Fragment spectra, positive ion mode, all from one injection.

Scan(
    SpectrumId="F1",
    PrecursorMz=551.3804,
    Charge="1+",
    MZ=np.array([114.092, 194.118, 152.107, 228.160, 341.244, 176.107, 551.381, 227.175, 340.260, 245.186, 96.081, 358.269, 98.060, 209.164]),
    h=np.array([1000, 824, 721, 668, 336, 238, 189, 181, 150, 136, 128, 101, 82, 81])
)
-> Tentative formulas, best first: C29H51N4O6+ (90% of fragment height). If right, neutral C29H50N4O6, [M+H]+. If C29H51N4O6+: fragment formulas: 228.160 C12H22NO3+, 194.118 C11H16NO2+, 152.107 C9H14NO+, 114.092 C6H12NO+. It comes off at 270 s.

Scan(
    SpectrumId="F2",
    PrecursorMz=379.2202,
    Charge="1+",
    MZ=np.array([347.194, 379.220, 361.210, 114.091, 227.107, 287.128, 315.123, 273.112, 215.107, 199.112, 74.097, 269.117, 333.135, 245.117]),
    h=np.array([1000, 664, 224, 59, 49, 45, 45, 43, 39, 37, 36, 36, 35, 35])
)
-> Precursor loses H2O to 361.210, CH4O to 347.194. By mass alone: 114.091 C6H12NO+. It comes off at 271 s.

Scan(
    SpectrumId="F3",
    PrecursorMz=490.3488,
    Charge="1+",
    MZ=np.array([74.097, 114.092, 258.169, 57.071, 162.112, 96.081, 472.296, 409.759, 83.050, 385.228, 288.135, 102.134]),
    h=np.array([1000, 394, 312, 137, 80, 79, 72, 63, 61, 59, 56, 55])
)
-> By mass alone: 114.092 C6H12NO+, 74.097 C4H12N+, 57.071 C4H9+. It comes off at 271 s.

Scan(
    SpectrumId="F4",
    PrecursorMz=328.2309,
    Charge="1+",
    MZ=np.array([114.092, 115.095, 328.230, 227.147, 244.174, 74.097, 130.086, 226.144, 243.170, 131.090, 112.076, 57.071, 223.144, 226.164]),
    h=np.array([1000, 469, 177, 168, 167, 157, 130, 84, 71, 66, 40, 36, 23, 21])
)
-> By mass alone: 130.086 C6H12NO2+, 114.092 C6H12NO+, 74.097 C4H12N+. It comes off at 272 s.

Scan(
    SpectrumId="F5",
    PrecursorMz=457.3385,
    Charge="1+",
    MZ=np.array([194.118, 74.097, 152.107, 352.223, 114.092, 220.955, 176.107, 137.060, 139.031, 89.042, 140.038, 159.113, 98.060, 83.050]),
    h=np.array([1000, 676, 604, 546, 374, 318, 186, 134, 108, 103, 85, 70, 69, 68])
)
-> By mass alone: 152.107 C9H14NO+, 114.092 C6H12NO+, 74.097 C4H12N+. Tentative formulas, best first: C23H45N4O5+ (65% of fragment height). It comes off at 274 s.

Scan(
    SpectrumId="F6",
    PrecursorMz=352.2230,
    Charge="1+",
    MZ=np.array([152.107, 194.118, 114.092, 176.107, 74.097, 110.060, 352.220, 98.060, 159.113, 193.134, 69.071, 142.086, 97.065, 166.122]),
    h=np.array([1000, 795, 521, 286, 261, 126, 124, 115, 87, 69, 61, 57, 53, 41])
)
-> Tentative composition C18H30N3O4+. (p = 0.77). It comes off at 274 s.

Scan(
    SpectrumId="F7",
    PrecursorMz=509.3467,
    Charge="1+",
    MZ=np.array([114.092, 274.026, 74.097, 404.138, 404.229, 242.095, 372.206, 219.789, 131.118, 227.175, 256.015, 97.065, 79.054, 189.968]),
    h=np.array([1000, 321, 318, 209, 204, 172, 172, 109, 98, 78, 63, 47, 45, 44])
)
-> By mass alone: 131.118 C6H15N2O+, 114.092 C6H12NO+, 74.097 C4H12N+. It comes off at 274 s.

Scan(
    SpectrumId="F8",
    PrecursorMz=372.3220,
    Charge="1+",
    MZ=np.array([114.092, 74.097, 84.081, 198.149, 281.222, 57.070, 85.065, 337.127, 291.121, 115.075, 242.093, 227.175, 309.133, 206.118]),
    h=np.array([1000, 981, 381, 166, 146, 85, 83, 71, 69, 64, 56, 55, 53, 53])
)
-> By mass alone: 114.092 C6H12NO+, 84.081 C5H10N+, 74.097 C4H12N+. Tentative formulas, best first: C20H42N3O3+ (61% of fragment height). If right, neutral C20H41N3O3, [M+H]+. It comes off at 275 s.

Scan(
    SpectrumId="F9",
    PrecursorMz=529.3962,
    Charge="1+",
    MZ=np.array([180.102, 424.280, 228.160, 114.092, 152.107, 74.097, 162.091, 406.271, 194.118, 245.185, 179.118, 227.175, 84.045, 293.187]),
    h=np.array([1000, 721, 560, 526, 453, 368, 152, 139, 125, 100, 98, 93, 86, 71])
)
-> By mass alone: 114.092 C6H12NO+, 84.045 C4H6NO+, 74.097 C4H12N+. It comes off at 275 s.

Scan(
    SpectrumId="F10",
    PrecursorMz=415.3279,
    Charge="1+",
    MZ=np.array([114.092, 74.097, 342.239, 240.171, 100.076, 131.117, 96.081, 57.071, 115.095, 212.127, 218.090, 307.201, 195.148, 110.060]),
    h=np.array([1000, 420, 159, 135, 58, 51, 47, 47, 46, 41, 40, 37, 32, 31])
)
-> By mass alone: 114.092 C6H12NO+, 100.076 C5H10NO+, 74.097 C4H12N+. Tentative formulas, best first: C21H43N4O4+ (72% of fragment height). It comes off at 276 s.

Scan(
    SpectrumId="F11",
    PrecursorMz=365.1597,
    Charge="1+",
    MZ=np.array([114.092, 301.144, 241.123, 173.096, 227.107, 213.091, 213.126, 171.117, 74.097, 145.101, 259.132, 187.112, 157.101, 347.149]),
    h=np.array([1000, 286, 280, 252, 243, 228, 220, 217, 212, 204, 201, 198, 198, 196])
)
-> Precursor loses H2O to 347.149, CH2O2 + H2O to 301.144. C19H25O7+; most likely C19H24O7 as [M+H]+. No structure assigned. (p = 0.94). It comes off at 276 s.

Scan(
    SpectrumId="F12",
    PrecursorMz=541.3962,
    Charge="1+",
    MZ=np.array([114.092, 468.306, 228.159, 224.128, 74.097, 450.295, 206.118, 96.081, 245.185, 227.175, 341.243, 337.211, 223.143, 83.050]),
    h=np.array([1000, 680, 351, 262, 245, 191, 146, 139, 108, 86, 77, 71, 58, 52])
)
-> Tentative composition C28H53N4O6+. Another ion of the same compound would help confirm this. (p = 0.88). It comes off at 277 s.

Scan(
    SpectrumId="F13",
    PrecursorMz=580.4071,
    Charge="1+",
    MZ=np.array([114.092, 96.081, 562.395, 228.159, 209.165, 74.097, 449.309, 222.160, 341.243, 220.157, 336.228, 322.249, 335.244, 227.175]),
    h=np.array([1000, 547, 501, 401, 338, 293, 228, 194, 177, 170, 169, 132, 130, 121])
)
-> By mass alone: 114.092 C6H12NO+, 96.081 C6H10N+, 74.097 C4H12N+. It comes off at 277 s.

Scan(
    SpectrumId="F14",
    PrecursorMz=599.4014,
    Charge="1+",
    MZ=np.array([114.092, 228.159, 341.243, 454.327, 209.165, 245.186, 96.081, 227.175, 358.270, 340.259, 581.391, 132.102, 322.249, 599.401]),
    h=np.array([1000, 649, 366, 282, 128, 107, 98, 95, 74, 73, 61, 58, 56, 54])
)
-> [M+H]+ of C30H54N4O8; best candidate, uncertain: O=C(O)CCCCCNC(=O)CCCCCNC(=O)CCCCCNC(=O)CCCCCNC(=O)CCCCC(=O)O. Likely class: Fatty Acyls. (p = 0.52). It comes off at 279 s.
Ranked candidates for C30H54N4O8 [M+H]+: O=C(O)CCCCCNC(=O)CCCCCNC(=O)CCCCCNC(=O)CCCCCNC(=O)CCCCC(=O)O, p=0.52 | other, p=0.48

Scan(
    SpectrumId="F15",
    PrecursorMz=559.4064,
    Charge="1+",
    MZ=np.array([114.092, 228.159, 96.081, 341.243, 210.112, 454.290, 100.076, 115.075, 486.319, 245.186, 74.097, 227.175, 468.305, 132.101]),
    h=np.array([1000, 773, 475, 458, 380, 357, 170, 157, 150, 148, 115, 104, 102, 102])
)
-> Fragment formulas: 228.159 C12H22NO3+, 114.092 C6H12NO+. C28H55N4O7+; most likely C28H51N3O7 as [M+NH4]+. No structure assigned. (p = 0.85). It comes off at 280 s.

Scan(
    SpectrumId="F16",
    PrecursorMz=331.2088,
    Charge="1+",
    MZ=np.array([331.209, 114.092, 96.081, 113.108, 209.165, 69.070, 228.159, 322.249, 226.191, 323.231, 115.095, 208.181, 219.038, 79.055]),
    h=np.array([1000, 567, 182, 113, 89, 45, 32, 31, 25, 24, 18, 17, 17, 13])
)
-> Tentative composition C15H32NaO6+. Another ion of the same compound would help confirm this. It comes off at 281 s.

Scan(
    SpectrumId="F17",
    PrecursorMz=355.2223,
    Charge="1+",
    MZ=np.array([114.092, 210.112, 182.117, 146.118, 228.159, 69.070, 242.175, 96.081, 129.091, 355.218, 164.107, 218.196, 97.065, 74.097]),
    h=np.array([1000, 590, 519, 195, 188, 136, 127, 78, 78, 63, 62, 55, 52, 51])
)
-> The ion is C18H31N2O5+. A better scan would help confirm this. (p = 0.94). It comes off at 281 s.
Ranked candidates: O=C(O)CCCCC(=O)NCCCCCCNC(=O)CCCCC(=O)O as [M+H-H2O]+, p=0.13 | O=C1CCCCC(=O)OC(=O)CCCCC(=O)NCCCCCCN1 as [M+H]+ (in silico), p=0.04 | other, p=0.83

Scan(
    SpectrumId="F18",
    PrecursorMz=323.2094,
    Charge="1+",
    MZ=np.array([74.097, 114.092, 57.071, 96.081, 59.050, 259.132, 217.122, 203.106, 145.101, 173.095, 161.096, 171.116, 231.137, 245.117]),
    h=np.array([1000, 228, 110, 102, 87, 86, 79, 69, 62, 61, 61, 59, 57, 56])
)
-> By mass alone: 114.092 C6H12NO+, 96.081 C6H10N+, 74.097 C4H12N+. It comes off at 283 s.

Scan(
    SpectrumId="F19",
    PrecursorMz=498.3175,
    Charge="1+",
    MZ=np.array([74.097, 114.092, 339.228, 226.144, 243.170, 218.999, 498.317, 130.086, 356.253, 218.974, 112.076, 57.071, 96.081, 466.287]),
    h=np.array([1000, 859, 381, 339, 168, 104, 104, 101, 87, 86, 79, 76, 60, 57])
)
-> Main product ions: 339.228 C18H31N2O4+, 226.144 C12H20NO3+, 114.092 C6H12NO+, 74.097 C4H12N+. Tentative composition C25H44N3O7+. (p = 0.67). It comes off at 284 s.

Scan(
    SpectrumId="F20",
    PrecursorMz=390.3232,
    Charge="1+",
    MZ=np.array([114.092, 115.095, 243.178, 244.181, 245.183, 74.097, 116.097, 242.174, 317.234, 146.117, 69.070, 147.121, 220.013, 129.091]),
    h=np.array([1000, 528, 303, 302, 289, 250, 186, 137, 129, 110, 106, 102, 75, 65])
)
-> By mass alone: 114.092 C6H12NO+, 74.097 C4H12N+, 69.070 C5H9+. It comes off at 286 s.

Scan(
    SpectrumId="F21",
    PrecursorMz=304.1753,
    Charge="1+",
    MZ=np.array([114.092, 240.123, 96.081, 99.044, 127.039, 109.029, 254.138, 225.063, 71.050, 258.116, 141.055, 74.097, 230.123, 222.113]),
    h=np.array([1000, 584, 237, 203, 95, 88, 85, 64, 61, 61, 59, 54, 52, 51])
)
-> Peaks explained: 240.123 C12H18NO4+, 114.092 C6H12NO+, 99.044 C5H7O2+, 96.081 C6H10N+. C14H26NO6+; most likely C14H25NO6 as [M+H]+. No structure assigned. Likely class: Fatty Acyls. (p = 0.78). It comes off at 287 s.

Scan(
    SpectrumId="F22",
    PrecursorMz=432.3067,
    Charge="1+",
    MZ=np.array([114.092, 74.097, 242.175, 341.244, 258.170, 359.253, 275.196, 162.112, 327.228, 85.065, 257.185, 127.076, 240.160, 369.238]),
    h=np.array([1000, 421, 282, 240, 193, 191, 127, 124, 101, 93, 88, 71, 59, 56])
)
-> Precursor loses C3H9NO2 to 341.244. Tentative composition C21H42N3O6+. A better scan would help confirm this. (p = 0.73). It comes off at 287 s.

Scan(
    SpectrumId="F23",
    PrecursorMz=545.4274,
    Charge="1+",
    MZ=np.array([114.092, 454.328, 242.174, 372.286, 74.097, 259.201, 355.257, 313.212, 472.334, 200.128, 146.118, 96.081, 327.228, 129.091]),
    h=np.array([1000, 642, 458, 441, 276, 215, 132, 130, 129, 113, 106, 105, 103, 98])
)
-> By mass alone: 146.118 C7H16NO2+, 114.092 C6H12NO+, 74.097 C4H12N+. It comes off at 288 s.

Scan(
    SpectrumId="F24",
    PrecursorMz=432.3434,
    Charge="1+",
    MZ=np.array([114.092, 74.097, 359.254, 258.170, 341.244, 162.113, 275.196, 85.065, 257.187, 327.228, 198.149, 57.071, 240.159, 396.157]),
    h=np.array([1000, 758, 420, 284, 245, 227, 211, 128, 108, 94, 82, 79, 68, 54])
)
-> By mass alone: 162.113 C7H16NO3+, 114.092 C6H12NO+, 74.097 C4H12N+. Tentative formulas, best first: C22H46N3O5+ (69% of fragment height). It comes off at 288 s.

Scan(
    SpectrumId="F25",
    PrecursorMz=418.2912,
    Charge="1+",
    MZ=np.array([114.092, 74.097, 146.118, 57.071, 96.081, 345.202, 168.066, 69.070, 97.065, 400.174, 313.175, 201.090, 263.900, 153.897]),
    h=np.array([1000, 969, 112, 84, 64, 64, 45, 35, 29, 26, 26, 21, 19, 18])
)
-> Tentative composition C20H40N3O6+. Another ion of the same compound would help confirm this. (p = 0.51). It comes off at 288 s.

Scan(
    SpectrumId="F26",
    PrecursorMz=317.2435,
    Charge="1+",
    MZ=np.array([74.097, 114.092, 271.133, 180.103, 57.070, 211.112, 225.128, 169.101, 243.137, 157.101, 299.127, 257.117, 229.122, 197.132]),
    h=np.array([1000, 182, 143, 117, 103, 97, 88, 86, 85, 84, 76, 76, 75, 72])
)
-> By mass alone: 114.092 C6H12NO+, 74.097 C4H12N+, 57.070 C4H9+. Tentative formulas, best first: C16H33N2O4+ (30% of fragment height). It comes off at 289 s.

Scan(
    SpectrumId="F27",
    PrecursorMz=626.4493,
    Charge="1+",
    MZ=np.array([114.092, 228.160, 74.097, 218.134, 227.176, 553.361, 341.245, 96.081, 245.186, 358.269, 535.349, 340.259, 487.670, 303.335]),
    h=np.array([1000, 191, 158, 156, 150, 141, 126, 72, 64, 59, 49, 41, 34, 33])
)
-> By mass alone: 114.092 C6H12NO+, 96.081 C6H10N+, 74.097 C4H12N+. It comes off at 290 s.

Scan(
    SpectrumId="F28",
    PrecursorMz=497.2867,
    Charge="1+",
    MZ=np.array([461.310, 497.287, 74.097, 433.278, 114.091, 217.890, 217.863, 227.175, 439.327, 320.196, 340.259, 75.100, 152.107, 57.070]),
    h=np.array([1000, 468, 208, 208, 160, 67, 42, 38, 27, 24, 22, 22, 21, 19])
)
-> By mass alone: 114.091 C6H12NO+, 74.097 C4H12N+. It comes off at 291 s.

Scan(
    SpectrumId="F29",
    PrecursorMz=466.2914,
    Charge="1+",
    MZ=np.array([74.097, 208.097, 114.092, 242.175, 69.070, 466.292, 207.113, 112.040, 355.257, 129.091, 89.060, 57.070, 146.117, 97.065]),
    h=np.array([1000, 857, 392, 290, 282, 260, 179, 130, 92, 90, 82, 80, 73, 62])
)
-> By mass alone: 114.092 C6H12NO+, 74.097 C4H12N+, 69.070 C5H9+. It comes off at 291 s.

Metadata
Source given for the study: environmental samples
Instrument: Q Exactive
Run details: time: start (T0); material: seawater dissolved organic matter (PPL extract); setting: shipboard incubation experiment; depth: 5m; method: LC-MS/MS positive mode, Q Exactive
Title: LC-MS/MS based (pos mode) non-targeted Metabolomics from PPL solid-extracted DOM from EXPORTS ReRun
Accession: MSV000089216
